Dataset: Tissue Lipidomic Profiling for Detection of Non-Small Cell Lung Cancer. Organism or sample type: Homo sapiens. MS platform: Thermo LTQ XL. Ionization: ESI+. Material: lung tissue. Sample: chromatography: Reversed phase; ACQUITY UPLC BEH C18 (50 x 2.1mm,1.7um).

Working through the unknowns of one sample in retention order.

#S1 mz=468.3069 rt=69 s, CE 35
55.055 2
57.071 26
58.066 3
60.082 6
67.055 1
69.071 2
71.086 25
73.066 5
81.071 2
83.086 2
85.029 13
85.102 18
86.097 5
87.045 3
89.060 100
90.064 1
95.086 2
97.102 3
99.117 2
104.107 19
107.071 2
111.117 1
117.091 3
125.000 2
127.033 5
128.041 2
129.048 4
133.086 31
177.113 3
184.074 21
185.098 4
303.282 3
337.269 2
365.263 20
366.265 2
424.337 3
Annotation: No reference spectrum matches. No formula scored well. Fragments with one fitting formula: 133.086 C6H13O3+, 104.107 C5H14NO+. Commonly read as 133.086 (polyethylene glycol unit), 104.107 (choline), though other structures fit. The spectrum may be mixed.

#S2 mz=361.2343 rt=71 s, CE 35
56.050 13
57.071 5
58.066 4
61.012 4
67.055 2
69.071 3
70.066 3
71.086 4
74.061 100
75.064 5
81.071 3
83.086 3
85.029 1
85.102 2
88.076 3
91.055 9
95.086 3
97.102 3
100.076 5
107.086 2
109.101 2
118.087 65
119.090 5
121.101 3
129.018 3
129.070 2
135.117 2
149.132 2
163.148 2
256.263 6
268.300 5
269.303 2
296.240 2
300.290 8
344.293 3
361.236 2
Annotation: Tentative composition C20H34NaO4+. This spectrum alone may not be enough to confirm it. Some main peaks are unassigned, so the spectrum may be mixed.

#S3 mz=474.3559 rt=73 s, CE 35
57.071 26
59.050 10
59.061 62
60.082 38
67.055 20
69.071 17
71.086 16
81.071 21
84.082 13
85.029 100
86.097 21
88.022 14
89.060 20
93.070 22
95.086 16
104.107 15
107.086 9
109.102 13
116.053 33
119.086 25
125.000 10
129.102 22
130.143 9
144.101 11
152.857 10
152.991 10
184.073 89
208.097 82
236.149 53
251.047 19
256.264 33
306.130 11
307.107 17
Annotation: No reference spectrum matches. No formula scored well. Fragments with one fitting formula: 129.102 C6H13N2O+, 119.086 C9H11+, 109.102 C8H13+, 107.086 C8H11+, 104.107 C5H14NO+, 93.070 C7H9+, 89.060 C4H9O2+, 86.097 C5H12N+, 67.055 C5H7+. Commonly read as 89.060 (polyethylene glycol unit), though other structures fit.

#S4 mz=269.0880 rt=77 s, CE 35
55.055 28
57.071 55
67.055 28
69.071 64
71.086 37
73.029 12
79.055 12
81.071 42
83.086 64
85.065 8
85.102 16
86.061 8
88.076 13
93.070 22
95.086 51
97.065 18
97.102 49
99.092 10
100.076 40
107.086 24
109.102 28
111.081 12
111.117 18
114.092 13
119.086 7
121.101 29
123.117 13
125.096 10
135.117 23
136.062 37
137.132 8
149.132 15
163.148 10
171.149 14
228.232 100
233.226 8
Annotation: Tentative composition C10H13N4O5+. This spectrum alone may not be enough to confirm it. Confidence 0.55.
Chance of each structure for C10H12N4O5 [M+H]+: Allopurinol riboside, OCC1OC(n2ncc3c(O)ncnc32)C(O)C1O: 0.30; Inosine, O=c1nc[nH]c2c1ncn2C1OC(CO)C(O)C1O: 0.16; something else: 0.54
Peak formulas, by exact mass: 67.055: C5H7+; 69.071: C5H9+; 73.029: C3H5O2+; 79.055: C6H7+; 81.071: C6H9+; 83.086: C6H11+; 85.065: C5H9O+; 86.061: C4H8NO+; 88.076: C4H10NO+; 93.070: C7H9+; 95.086: C7H11+; 97.065: C6H9O+; 97.102: C7H13+; 100.076: C5H10NO+; 107.086: C8H11+; 109.102: C8H13+; 111.081: C7H11O+; 125.096: C8H13O+

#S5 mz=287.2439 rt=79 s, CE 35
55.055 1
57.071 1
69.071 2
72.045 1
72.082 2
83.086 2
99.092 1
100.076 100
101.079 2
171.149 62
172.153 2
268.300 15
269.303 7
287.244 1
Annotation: [M+H]+ of C14H30N4O2, probably N1,N12-Diacetylspermine, CC(=O)NCCCNCCCCNCCCNC(C)=O. Confidence 0.72.
Chance of each structure for C14H30N4O2 [M+H]+: N1,N12-Diacetylspermine, CC(=O)NCCCNCCCCNCCCNC(C)=O: 0.72; something else: 0.28
Peak formulas, by exact mass: 100.076: C5H10NO+ (*CCCNC(C)=O); 171.149: C9H19N2O+ (*CCCCNCCCNC(C)=O); 287.244: C14H31N4O2+ precursor

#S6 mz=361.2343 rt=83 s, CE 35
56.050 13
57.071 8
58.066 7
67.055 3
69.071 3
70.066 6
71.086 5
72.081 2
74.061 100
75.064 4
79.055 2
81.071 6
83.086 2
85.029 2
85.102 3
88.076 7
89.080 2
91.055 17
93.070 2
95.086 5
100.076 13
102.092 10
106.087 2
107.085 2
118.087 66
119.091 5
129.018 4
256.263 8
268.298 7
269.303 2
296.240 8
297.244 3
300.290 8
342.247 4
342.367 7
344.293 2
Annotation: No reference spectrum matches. No formula scored well. Fragments with one fitting formula: 118.087 C5H12NO2+, 102.092 C5H12NO+, 100.076 C5H10NO+, 91.055 C7H7+. Commonly read as 91.055 (benzyl or tropylium), though other structures fit.

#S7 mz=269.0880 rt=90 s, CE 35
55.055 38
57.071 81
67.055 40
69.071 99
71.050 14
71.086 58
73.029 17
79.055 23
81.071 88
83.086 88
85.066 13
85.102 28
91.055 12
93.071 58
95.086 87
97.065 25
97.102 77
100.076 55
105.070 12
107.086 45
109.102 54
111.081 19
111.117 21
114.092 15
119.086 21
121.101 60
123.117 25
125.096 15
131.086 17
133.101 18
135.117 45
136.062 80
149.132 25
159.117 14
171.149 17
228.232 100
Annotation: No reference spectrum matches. No formula scored well. Fragments with one fitting formula: 136.062 C5H6N5+, 133.101 C10H13+, 131.086 C10H11+, 121.101 C9H13+, 119.086 C9H11+, 114.092 C6H12NO+, 111.081 C7H11O+, 105.070 C8H9+, 100.076 C5H10NO+. Commonly read as 136.062 (protonated adenine), though other structures fit.

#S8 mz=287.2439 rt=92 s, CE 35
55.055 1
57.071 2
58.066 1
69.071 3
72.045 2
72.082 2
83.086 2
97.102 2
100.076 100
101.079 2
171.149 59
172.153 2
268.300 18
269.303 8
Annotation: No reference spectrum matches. Tentative formulas, best first: C14H31N4O2+, score 0.37. Fragments with one fitting formula: 171.149 C9H19N2O+, 100.076 C5H10NO+.
